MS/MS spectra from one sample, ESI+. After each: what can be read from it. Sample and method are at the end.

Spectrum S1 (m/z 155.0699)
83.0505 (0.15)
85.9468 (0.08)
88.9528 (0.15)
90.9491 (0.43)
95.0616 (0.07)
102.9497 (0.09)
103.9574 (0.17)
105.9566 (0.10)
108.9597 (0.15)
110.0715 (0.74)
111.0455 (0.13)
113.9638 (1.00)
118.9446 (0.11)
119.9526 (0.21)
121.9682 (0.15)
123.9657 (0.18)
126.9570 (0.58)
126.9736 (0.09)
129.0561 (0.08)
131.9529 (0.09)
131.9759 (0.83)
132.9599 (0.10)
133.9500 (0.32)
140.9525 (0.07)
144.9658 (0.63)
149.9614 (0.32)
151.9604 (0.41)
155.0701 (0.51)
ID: Ion formula C8H11O3+; adduct and structure open. May be an in-source fragment. Much of the strong signal is not assigned to this ion. Eluted at 0.3 min.

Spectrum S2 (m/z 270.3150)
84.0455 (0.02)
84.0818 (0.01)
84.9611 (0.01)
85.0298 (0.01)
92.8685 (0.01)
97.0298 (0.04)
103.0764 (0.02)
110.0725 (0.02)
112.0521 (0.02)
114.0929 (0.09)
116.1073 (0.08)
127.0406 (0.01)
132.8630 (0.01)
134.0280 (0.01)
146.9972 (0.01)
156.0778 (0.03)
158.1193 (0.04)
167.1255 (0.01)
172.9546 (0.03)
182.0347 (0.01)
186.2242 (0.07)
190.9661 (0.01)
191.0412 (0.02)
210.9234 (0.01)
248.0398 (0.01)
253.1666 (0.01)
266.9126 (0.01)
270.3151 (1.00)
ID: Best ion formula, uncertain: C18H40N+. Eluted at 0.3 min.

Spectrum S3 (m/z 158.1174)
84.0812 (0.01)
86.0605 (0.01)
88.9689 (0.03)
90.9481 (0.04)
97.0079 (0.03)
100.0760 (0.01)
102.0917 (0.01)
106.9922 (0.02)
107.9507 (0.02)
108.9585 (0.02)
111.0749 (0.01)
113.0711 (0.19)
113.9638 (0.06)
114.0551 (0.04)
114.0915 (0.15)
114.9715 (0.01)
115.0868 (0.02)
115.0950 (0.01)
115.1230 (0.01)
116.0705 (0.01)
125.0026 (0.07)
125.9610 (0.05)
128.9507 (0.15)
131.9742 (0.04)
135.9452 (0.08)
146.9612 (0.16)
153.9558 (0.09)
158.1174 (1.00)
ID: Ion formula C8H16NO2+; adduct and structure open. A better scan would help confirm this. Eluted at 0.3 min.

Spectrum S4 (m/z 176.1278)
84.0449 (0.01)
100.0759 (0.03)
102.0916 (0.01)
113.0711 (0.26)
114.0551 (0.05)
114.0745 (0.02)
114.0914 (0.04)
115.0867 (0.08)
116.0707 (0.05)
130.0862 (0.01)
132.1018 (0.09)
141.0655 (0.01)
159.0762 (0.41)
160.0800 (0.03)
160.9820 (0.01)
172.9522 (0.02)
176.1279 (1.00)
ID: Best ion formula, uncertain: C8H18NO3+. Eluted at 0.3 min.

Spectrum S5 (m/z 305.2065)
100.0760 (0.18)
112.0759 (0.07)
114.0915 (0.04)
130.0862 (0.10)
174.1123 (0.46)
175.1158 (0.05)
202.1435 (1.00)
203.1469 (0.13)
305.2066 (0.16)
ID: Tentative formulas, best first: C14H29N2O5+, score 0.78. If right, neutral C14H28N2O5, [M+H]+. Assuming C14H29N2O5+: fragment formulas: 202.1435 C10H20NO3+, 174.1123 C8H16NO3+, 130.0862 C6H12NO2+, 114.0915 C6H12NO+, 112.0759 C6H10NO+, 100.0760 C5H10NO+. Eluted at 0.3 min.

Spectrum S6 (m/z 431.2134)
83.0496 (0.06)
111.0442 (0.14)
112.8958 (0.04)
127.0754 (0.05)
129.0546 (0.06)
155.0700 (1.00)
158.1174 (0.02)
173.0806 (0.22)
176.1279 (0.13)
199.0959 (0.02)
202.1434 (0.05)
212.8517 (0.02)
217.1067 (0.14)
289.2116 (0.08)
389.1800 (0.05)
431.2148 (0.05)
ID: Tentative formulas, best first: C18H31N4O8+, score 0.18. Small ions: 83.0496 C5H7O+. Eluted at 0.3 min.

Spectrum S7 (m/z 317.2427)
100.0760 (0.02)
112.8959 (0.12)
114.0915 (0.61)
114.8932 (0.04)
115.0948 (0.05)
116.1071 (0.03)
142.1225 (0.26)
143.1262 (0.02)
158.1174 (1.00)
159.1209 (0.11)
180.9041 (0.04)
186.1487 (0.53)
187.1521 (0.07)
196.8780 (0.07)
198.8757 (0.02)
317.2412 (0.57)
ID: Tentative formulas, best first: C16H33N2O4+, score 0.46. Eluted at 0.3 min.

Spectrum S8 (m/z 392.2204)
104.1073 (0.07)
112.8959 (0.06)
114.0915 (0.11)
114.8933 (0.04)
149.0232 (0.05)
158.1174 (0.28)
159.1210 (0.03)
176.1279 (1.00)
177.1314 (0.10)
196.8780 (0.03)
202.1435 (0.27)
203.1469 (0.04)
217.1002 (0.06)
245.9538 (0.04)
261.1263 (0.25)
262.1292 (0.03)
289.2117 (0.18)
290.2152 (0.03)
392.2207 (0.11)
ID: Tentative formulas, best first: C17H34N3O5S+, score 0.13. Small ions: 104.1073 C5H14NO+. Eluted at 0.3 min.

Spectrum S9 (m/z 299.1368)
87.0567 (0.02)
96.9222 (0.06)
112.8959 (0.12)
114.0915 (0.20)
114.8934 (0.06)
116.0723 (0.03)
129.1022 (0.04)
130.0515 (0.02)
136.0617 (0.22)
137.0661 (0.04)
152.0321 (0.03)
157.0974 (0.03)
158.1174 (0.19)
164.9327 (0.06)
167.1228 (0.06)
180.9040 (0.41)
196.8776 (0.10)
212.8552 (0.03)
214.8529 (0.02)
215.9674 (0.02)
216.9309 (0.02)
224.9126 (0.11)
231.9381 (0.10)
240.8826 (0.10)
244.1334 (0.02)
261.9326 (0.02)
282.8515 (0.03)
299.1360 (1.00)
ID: Best ion formula, uncertain: C12H24KN2O4+. This ion alone may not settle the call. Eluted at 0.4 min.

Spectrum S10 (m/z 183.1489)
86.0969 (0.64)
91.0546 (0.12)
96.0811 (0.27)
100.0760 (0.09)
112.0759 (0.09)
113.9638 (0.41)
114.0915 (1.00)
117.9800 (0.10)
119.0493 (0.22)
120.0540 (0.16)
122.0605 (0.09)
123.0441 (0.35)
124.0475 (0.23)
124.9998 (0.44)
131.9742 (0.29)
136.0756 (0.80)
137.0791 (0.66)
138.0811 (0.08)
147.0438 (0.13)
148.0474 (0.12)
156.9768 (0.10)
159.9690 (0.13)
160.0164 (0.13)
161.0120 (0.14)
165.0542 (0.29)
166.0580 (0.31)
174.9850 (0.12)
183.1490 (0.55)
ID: Ion formula C10H19N2O+; adduct and structure open. A better scan would help confirm this. Much of the strong signal is not assigned to this ion. Eluted at 0.4 min.

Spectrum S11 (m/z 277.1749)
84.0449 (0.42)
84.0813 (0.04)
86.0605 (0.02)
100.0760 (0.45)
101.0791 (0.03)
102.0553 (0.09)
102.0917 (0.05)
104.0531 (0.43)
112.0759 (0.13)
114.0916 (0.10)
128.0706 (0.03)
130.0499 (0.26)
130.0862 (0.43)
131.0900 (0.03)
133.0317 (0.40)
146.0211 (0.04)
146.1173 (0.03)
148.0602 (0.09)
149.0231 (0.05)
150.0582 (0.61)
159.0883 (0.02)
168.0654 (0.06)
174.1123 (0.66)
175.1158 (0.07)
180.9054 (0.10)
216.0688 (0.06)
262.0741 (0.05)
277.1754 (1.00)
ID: Likely formula C12H24N2O5 ([M+H]+, ion C12H25N2O5+). Likely class: Oxazinanes. A better scan would help confirm this. Confidence 0.80. Eluted at 0.4 min.
Peak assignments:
- m/z 84.0449 C4H6NO+
- m/z 84.0813 C5H10N+
- m/z 100.0760 C5H10NO+
- m/z 102.0553 C4H8NO2+
- m/z 102.0917 C5H12NO+
- m/z 112.0759 C6H10NO+
- m/z 114.0916 C6H12NO+
- m/z 128.0706 C6H10NO2+
- m/z 130.0499 C5H8NO3+
- m/z 130.0862 C6H12NO2+
- m/z 146.1173 C7H16NO2+
- m/z 148.0602 C5H10NO4+
- m/z 149.0231 C8H5O3+
- m/z 174.1123 C8H16NO3+
- m/z 277.1754 C12H25N2O5+ (precursor)
Possible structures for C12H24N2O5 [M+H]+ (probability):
- [O-][N+]1(CCOCC[N+]2([O-])CCOCC2)CCOCC1 (in silico): 12%
- 4-[2-(2-morpholin-4-yloxyethoxy)ethoxy]morpholine, C(CON1CCOCC1)OCCON1CCOCC1: 3%
- something else: 85%

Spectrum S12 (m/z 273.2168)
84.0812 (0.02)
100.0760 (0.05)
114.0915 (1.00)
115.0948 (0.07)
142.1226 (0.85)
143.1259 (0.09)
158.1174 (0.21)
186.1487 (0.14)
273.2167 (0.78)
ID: Tentative formulas, best first: C14H29N2O3+, score 0.85. If right, neutral C14H28N2O3, [M+H]+. Assuming C14H29N2O3+: fragments: 186.1487 C10H20NO2+, 158.1174 C8H16NO2+, 142.1226 C8H16NO+, 114.0915 C6H12NO+, 100.0760 C5H10NO+. Eluted at 0.4 min.

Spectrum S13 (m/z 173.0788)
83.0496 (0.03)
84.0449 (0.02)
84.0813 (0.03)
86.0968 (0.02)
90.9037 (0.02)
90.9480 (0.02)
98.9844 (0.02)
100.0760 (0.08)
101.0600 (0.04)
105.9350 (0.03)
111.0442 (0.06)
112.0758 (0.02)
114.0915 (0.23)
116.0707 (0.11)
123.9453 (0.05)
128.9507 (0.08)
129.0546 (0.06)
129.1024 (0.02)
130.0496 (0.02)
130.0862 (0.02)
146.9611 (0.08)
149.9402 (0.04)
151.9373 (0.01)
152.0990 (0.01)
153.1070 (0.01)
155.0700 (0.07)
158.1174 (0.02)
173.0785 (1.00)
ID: Small ions: 130.0496 C5H8NO3+, 116.0707 C5H10NO2+, 101.0600 C5H9O2+, 100.0760 C5H10NO+. Eluted at 0.4 min.

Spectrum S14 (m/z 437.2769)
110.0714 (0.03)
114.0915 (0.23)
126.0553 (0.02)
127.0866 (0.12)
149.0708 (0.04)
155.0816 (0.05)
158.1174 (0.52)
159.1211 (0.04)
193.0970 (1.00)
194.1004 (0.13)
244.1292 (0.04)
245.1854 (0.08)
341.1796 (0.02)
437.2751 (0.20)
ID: Best ion formula, uncertain: C22H37N4O5+. Confidence 0.61. Eluted at 0.4 min.
Peak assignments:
- m/z 114.0915 C6H12NO+
- m/z 127.0866 C6H11N2O+
- m/z 149.0708 C8H9N2O+
- m/z 158.1174 C8H16NO2+
- m/z 193.0970 C10H13N2O2+
- m/z 245.1854 C12H25N2O3+
- m/z 437.2751 C22H37N4O5+ (precursor)

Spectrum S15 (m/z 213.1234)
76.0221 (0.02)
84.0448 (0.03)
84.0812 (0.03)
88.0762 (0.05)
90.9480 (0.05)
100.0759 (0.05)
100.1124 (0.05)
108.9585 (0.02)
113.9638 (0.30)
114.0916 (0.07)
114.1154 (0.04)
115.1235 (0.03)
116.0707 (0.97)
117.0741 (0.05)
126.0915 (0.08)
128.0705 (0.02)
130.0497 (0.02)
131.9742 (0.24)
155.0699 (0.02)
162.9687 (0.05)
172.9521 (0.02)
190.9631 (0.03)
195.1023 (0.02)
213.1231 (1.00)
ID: [M+H]+ of C10H16N2O3; a weak lead is Pro-Pro, O=C(O)C1CCCN1C(=O)C1CCCN1 or something close to it. Confidence 0.51. Eluted at 0.5 min.
Peak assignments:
- m/z 88.0762 C4H10NO+
- m/z 100.0759 C5H10NO+
- m/z 100.1124 C6H14N+
- m/z 114.0916 C6H12NO+ loss of C4H5NO2
- m/z 116.0707 C5H10NO2+ loss of C5H7NO
- m/z 126.0915 C7H12NO+ loss of C3H5NO2
- m/z 213.1231 C10H17N2O3+ (precursor)
Possible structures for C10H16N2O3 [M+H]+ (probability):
- Pro-Pro, O=C(O)C1CCCN1C(=O)C1CCCN1: 51%
- something else: 49%

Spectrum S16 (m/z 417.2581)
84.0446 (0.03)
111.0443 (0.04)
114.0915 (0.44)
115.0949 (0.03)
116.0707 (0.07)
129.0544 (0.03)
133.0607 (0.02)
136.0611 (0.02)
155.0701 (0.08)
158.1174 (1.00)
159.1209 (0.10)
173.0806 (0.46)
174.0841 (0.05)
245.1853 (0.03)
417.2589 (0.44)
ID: Tentative formulas, best first: C20H37N2O7+, score 0.26. Small ions: 116.0707 C5H10NO2+. Eluted at 0.5 min.

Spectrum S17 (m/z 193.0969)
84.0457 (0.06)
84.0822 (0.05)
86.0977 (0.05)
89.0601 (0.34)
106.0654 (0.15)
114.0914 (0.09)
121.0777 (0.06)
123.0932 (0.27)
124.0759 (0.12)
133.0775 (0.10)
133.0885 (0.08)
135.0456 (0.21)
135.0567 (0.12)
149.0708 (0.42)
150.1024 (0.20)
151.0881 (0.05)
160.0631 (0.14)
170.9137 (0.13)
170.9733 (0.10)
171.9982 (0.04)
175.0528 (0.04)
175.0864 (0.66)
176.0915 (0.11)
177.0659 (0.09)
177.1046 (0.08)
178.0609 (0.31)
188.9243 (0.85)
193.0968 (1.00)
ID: Ion formula C10H13N2O2+; adduct and structure open. A better scan would help confirm this. Eluted at 0.5 min.

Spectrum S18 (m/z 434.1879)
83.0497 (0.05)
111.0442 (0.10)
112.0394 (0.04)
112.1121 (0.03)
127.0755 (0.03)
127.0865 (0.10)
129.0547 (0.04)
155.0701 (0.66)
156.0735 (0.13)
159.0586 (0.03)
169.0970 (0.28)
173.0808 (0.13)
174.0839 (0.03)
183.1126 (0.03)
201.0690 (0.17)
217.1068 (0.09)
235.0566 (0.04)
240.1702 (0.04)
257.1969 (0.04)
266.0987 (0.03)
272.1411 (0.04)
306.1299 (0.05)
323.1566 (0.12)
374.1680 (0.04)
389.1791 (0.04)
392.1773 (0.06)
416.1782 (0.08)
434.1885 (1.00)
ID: Likely formula C17H31N5O4S2 ([M+H]+, ion C17H32N5O4S2+). A better scan would help confirm this. Confidence 0.81. Eluted at 0.5 min.
Peak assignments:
- m/z 83.0497 C5H7O+
- m/z 111.0442 C6H7O2+
- m/z 112.0394 C5H6NO2+
- m/z 112.1121 C7H14N+
- m/z 127.0755 C7H11O2+
- m/z 127.0865 C6H11N2O+
- m/z 129.0547 C6H9O3+
- m/z 159.0586 C6H11N2OS+
- m/z 169.0970 C8H13N2O2+
- m/z 173.0808 C8H13O4+
- m/z 183.1126 C9H15N2O2+
- m/z 201.0690 C8H13N2O2S+
- m/z 235.0566 C8H15N2O2S2+
- m/z 240.1702 C12H22N3O2+
- m/z 257.1969 C12H25N4O2+
- m/z 272.1411 C15H18N3O2+
- m/z 306.1299 C12H24N3O2S2+
- m/z 323.1566 C12H27N4O2S2+
- m/z 374.1680 C15H28N5O2S2+ loss of C2H4O2
- m/z 392.1773 C15H30N5O3S2+ loss of C2H2O
- m/z 416.1782 C17H30N5O3S2+ loss of H2O
- m/z 434.1885 C17H32N5O4S2+ (precursor)

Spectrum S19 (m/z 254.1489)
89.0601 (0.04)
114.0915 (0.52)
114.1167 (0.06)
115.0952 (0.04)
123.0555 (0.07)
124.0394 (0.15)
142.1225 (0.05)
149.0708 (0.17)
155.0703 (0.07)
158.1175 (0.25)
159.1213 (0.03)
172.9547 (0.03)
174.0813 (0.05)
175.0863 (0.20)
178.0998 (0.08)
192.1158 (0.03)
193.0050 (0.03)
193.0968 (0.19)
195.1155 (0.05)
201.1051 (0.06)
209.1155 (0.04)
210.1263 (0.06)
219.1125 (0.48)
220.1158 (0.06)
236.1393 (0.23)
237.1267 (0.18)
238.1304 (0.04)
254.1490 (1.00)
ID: Best ion formula, uncertain: C12H20N3O3+. This ion alone may not settle the call. Confidence 0.67. Eluted at 0.5 min.
Peak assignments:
- m/z 114.0915 C6H12NO+
- m/z 123.0555 C6H7N2O+
- m/z 124.0394 C6H6NO2+
- m/z 142.1225 C8H16NO+
- m/z 149.0708 C8H9N2O+
- m/z 158.1175 C8H16NO2+ loss of C4H4N2O
- m/z 175.0863 C10H11N2O+ loss of C2H9NO2
- m/z 178.0998 C11H14O2+•
- m/z 193.0968 C10H13N2O2+ loss of C2H7NO
- m/z 219.1125 C12H15N2O2+ loss of H2O + NH3
- m/z 236.1393 C12H18N3O2+ loss of H2O
- m/z 254.1490 C12H20N3O3+ (precursor)

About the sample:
Organism: Homo sapiens
MS platform: Q Exactive
Preparation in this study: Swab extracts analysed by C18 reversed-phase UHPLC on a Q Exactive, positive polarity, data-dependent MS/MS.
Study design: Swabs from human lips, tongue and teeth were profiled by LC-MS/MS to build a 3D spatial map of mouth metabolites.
Material: mouth swab
Method: C18 RP-UHPLC, Q Exactive, positive mode
Dataset: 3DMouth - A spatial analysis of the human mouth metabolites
